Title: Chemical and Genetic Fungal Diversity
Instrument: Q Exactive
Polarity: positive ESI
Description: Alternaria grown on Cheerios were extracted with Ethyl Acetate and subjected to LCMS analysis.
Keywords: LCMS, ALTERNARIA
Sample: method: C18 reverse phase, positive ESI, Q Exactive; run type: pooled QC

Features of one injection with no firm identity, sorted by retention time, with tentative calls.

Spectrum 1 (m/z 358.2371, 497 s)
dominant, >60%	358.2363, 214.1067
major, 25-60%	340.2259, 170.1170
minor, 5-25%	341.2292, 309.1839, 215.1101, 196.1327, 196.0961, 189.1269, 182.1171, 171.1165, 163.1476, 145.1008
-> Losses from the precursor: H2O to 340.2259. Small ions: 171.1165 C13H15+, 170.1170 C9H16NO2+, 163.1476 C12H19+, 145.1008 C11H13+.

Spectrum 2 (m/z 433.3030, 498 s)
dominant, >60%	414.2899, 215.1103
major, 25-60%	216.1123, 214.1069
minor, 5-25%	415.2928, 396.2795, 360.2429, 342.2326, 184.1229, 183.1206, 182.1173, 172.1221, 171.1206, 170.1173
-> Small ions: 170.1173 C9H16NO2+.

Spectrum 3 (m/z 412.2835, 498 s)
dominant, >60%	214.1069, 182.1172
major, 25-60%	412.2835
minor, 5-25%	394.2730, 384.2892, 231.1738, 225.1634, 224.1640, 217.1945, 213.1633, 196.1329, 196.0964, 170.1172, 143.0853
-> Composition C26H38NO3+; not identified further. Confidence 0.99.
Fragment ions: 412.2835 C26H38NO3+ precursor | 394.2730 C26H36NO2+ (H2O lost) | 384.2892 C25H38NO2+ (CO lost) | 231.1738 C16H23O+ | 225.1634 C17H21+ | 224.1640 C13H22NO2+ | 217.1945 C16H25+ | 213.1633 C16H21+ | 196.1329 C11H18NO2+ | 196.0964 C10H14NO3+ | 182.1172 C10H16NO2+ | 170.1172 C9H16NO2+ | 143.0853 C11H11+

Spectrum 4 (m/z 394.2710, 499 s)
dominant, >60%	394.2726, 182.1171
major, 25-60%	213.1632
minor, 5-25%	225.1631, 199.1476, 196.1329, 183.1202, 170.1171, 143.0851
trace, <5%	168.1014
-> Ion formula probably C26H36NO2+. Confidence 0.64.
Fragment ions: 394.2726 C26H36NO2+ precursor | 225.1631 C17H21+ | 213.1632 C16H21+ | 199.1476 C15H19+ | 196.1329 C11H18NO2+ | 182.1171 C10H16NO2+ | 170.1171 C9H16NO2+ | 168.1014 C9H14NO2+ | 143.0851 C11H11+

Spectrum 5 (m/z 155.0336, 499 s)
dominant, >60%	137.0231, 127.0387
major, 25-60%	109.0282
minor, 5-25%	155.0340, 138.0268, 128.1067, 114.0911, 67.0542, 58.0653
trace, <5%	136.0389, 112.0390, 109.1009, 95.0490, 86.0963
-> Likely formula C7H6O4 ([M+H]+, ion C7H7O4+). Confidence 0.87.
Fragment ions: 155.0340 C7H7O4+ precursor | 137.0231 C7H5O3+ (H2O lost) | 127.0387 C6H7O3+ (CO lost) | 109.0282 C6H5O2+ (CH2O2 lost) | 67.0542 C5H7+ (C2O4 lost)

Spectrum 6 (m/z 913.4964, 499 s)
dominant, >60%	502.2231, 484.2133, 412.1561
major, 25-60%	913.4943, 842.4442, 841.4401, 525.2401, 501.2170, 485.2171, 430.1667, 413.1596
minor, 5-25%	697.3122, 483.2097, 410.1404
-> No annotation.

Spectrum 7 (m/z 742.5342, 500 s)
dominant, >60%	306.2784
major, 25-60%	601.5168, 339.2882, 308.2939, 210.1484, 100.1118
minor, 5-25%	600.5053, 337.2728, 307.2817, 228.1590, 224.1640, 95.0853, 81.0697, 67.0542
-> Ion formula probably C41H77NO8P+. Class: Glycerophospholipids. Confidence 0.78.
Fragment ions: 601.5168 C39H69O4+ | 339.2882 C21H39O3+ | 337.2728 C21H37O3+ | 308.2939 C20H38NO+ | 306.2784 C20H36NO+ | 228.1590 C12H22NO3+ | 224.1640 C13H22NO2+ | 210.1484 C12H20NO2+ | 100.1118 C6H14N+ | 95.0853 C7H11+ | 81.0697 C6H9+ | 67.0542 C5H7+

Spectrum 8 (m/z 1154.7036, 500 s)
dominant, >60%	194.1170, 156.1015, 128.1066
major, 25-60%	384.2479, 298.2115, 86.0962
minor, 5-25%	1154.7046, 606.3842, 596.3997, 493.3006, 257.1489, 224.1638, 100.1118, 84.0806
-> Tentatively Clavariopsin G, CCC(C)C1C(=O)N(C)C(CC(C)C)C(=O)NCC(=O)N(C)C(C(C)C)C(=O)NC(Cc2ccc(OC)cc2)C(=O)OC(C(C)C)C(=O)N2CCCCC2C(=O)N(C)C(C(C)C)C(=O)NC(C(C)C)C(=O)N(C)C(CC(=O)O)C(=O)N1C or a related isomer (C59H95N9O14, [M+H]+). Confidence 0.52.
Fragment ions: 1154.7046 C59H96N9O14+ precursor | 384.2479 C19H34N3O5+ | 298.2115 C15H28N3O3+ | 257.1489 C12H21N2O4+ | 224.1638 C13H22NO2+ | 194.1170 C11H16NO2+ | 156.1015 C8H14NO2+ | 128.1066 C7H14NO+ | 100.1118 C6H14N+ | 86.0962 C5H12N+ | 84.0806 C5H10N+

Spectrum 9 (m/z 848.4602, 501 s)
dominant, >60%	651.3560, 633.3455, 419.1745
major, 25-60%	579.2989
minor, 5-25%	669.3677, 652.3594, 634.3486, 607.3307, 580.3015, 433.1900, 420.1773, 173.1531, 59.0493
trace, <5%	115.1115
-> Small ions: 173.1531 C10H21O2+, 59.0493 C3H7O+.

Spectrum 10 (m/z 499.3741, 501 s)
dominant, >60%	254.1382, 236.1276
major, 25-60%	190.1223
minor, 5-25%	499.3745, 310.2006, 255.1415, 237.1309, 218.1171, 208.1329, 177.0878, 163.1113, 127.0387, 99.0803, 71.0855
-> Ion formula probably C27H51N2O6+. Confidence 0.61.
Fragment ions: 499.3745 C27H51N2O6+ precursor | 310.2006 C17H28NO4+ | 254.1382 C13H20NO4+ | 236.1276 C13H18NO3+ | 218.1171 C13H16NO2+ | 208.1329 C12H18NO2+ | 190.1223 C12H16NO+ | 163.1113 C11H15O+ | 127.0387 C6H7O3+ | 99.0803 C6H11O+ | 71.0855 C5H11+

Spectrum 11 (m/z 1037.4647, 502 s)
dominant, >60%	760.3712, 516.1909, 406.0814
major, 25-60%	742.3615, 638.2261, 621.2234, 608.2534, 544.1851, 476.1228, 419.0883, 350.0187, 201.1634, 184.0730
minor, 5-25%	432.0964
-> No annotation.

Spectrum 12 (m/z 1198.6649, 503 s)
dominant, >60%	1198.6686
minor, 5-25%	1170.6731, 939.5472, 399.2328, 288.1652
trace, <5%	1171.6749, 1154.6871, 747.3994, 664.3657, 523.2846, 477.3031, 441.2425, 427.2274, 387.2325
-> Losses from the precursor: CO to 1170.6731.

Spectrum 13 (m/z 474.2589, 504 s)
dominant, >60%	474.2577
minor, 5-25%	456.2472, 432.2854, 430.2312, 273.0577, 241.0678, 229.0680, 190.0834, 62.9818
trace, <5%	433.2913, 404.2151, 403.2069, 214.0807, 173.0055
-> Ion formula probably C21H42NNaO7P+. The call may need more than this one scan.

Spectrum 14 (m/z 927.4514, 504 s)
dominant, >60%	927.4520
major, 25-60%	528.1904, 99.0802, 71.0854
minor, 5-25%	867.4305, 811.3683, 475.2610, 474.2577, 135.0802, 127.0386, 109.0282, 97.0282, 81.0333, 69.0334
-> Losses from the precursor: C2H4O2 to 867.4305. Small ions: 135.0802 C9H11O+, 127.0386 C6H7O3+, 109.0282 C6H5O2+, 99.0802 C6H11O+, 97.0282 C5H5O2+, 81.0333 C5H5O+, 71.0854 C5H11+, 69.0334 C4H5O+.

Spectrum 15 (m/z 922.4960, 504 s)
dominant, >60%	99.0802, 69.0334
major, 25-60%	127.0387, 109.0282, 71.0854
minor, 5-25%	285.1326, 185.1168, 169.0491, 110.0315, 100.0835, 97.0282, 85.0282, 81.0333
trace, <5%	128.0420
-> Ion formula probably C44H76NO19+. Confidence 0.56.
Fragment ions: 285.1326 C14H21O6+ | 185.1168 C10H17O3+ | 169.0491 C8H9O4+ | 127.0387 C6H7O3+ | 109.0282 C6H5O2+ | 99.0802 C6H11O+ | 97.0282 C5H5O2+ | 85.0282 C4H5O2+ | 81.0333 C5H5O+ | 71.0854 C5H11+ | 69.0334 C4H5O+

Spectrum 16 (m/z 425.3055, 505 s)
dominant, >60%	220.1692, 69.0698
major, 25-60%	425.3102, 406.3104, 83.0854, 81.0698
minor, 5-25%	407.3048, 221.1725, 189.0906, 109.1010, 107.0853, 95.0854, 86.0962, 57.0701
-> Small ions: 109.1010 C8H13+, 107.0853 C8H11+, 95.0854 C7H11+, 86.0962 C5H12N+, 83.0854 C6H11+, 81.0698 C6H9+, 69.0698 C5H9+, 57.0701 C4H9+. Commonly read as 86.0962 (leucine or isoleucine immonium), though other structures fit.

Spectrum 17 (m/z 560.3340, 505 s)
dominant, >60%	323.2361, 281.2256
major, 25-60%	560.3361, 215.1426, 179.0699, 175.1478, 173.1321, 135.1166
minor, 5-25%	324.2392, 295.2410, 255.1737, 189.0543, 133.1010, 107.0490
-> Ion formula probably C35H46NO5+. A better scan would help confirm this. Confidence 0.67.
Fragment ions: 560.3361 C35H46NO5+ precursor | 323.2361 C23H31O+ | 295.2410 C22H31+ | 281.2256 C21H29+ | 255.1737 C18H23O+ | 215.1426 C15H19O+ | 189.0543 C11H9O3+ | 179.0699 C10H11O3+ | 175.1478 C13H19+ | 173.1321 C13H17+ | 135.1166 C10H15+ | 133.1010 C10H13+ | 107.0490 C7H7O+

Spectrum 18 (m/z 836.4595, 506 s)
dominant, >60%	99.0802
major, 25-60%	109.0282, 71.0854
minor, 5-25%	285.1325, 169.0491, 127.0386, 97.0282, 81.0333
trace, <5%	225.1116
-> Small ions: 127.0386 C6H7O3+, 109.0282 C6H5O2+, 99.0802 C6H11O+, 97.0282 C5H5O2+, 81.0333 C5H5O+, 71.0854 C5H11+.

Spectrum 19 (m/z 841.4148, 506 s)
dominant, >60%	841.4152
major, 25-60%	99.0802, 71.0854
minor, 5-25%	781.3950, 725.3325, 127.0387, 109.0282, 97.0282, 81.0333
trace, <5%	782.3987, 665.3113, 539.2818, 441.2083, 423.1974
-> Ion formula probably C40H66NaO17+. Confidence 0.64.
Fragment ions: 841.4152 C40H66NaO17+ precursor | 781.3950 C38H62NaO15+ (C2H4O2 lost) | 725.3325 C34H54NaO15+ | 665.3113 C32H50NaO13+ | 441.2083 C20H34NaO9+ | 423.1974 C20H32NaO8+ | 127.0387 C6H7O3+ | 109.0282 C6H5O2+ | 99.0802 C6H11O+ | 97.0282 C5H5O2+ | 81.0333 C5H5O+ | 71.0854 C5H11+

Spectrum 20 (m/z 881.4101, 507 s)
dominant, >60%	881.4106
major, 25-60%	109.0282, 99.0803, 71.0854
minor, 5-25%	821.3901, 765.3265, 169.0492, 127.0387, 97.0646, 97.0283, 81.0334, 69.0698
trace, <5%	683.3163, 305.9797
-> Losses from the precursor: C2H4O2 to 821.3901. Small ions: 169.0492 C8H9O4+, 127.0387 C6H7O3+, 109.0282 C6H5O2+, 99.0803 C6H11O+, 97.0646 C6H9O+, 97.0283 C5H5O2+, 81.0334 C5H5O+, 71.0854 C5H11+, 69.0698 C5H9+.

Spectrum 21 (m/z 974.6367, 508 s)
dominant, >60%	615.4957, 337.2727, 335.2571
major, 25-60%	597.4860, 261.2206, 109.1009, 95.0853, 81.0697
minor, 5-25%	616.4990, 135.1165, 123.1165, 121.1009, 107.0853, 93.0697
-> Small ions: 135.1165 C10H15+, 123.1165 C9H15+, 121.1009 C9H13+, 109.1009 C8H13+, 107.0853 C8H11+, 95.0853 C7H11+, 93.0697 C7H9+, 81.0697 C6H9+.

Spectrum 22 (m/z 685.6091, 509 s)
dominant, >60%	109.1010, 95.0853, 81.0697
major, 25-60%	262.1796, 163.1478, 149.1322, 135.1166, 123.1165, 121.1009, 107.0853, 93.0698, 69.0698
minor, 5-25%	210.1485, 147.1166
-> Small ions: 163.1478 C12H19+, 149.1322 C11H17+, 147.1166 C11H15+, 135.1166 C10H15+, 123.1165 C9H15+, 121.1009 C9H13+, 109.1010 C8H13+, 107.0853 C8H11+, 95.0853 C7H11+, 93.0698 C7H9+, 81.0697 C6H9+, 69.0698 C5H9+. Ranked ion formulas (unconfirmed): C40H81N2O6+, score 0.17.

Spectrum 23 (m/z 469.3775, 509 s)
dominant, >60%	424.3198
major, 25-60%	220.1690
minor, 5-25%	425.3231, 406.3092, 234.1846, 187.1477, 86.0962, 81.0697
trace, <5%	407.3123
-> Likely formula C30H48N2O2 ([M+H]+, ion C30H49N2O2+). Confidence 0.76.
Fragment ions: 424.3198 C28H42NO2+ (C2H7N lost) | 406.3092 C28H40NO+ (C2H9NO lost) | 234.1846 C15H24NO+ | 220.1690 C14H22NO+ | 187.1477 C14H19+ | 86.0962 C5H12N+ | 81.0697 C6H9+

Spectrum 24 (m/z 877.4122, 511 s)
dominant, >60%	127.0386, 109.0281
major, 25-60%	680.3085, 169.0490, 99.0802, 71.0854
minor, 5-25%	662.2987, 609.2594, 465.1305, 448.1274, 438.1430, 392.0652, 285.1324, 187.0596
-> Small ions: 127.0386 C6H7O3+, 109.0281 C6H5O2+, 99.0802 C6H11O+, 71.0854 C5H11+.

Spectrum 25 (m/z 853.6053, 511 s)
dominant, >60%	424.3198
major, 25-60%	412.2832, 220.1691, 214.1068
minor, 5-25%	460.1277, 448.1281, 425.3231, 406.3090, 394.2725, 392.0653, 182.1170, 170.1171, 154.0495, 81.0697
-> Small ions: 170.1171 C9H16NO2+, 154.0495 C7H8NO3+, 81.0697 C6H9+.

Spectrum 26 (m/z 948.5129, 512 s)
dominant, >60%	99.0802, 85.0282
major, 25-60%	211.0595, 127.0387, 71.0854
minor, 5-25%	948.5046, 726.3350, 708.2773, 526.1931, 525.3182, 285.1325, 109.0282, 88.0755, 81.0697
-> Small ions: 127.0387 C6H7O3+, 109.0282 C6H5O2+, 99.0802 C6H11O+, 88.0755 C4H10NO+, 85.0282 C4H5O2+, 81.0697 C6H9+, 71.0854 C5H11+.

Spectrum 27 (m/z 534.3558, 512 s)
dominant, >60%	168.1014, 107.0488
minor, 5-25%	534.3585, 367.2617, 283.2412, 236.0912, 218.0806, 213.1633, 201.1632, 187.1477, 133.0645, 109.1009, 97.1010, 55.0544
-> Ranked ion formulas (unconfirmed): C34H48NO4+, score 0.87; C26H52N3O6S+, score 0.09. If C34H48NO4+: assigned ions: 367.2617 C25H35O2+, 283.2412 C21H31+, 236.0912 C12H14NO4+, 218.0806 C12H12NO3+, 213.1633 C16H21+, 201.1632 C15H21+, 187.1477 C14H19+, 168.1014 C9H14NO2+, 133.0645 C9H9O+, 109.1009 C8H13+, 107.0488 C7H7O+, 97.1010 C7H13+, 55.0544 C4H7+.

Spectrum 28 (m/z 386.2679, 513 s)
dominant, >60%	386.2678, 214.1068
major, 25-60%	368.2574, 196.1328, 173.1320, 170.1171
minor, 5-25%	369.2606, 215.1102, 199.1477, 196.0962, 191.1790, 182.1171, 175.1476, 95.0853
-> Likely formula C24H35NO3 ([M+H]+, ion C24H36NO3+). Confidence 0.92.
Fragment ions: 386.2678 C24H36NO3+ precursor | 368.2574 C24H34NO2+ (H2O lost) | 199.1477 C15H19+ | 196.1328 C11H18NO2+ | 196.0962 C10H14NO3+ | 191.1790 C14H23+ | 182.1171 C10H16NO2+ | 175.1476 C13H19+ | 173.1320 C13H17+ | 170.1171 C9H16NO2+ | 95.0853 C7H11+

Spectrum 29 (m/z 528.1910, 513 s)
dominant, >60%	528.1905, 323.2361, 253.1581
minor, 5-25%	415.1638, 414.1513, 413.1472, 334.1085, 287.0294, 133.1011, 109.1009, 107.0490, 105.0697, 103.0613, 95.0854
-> Ion formula probably C29H24FN7NaO+.
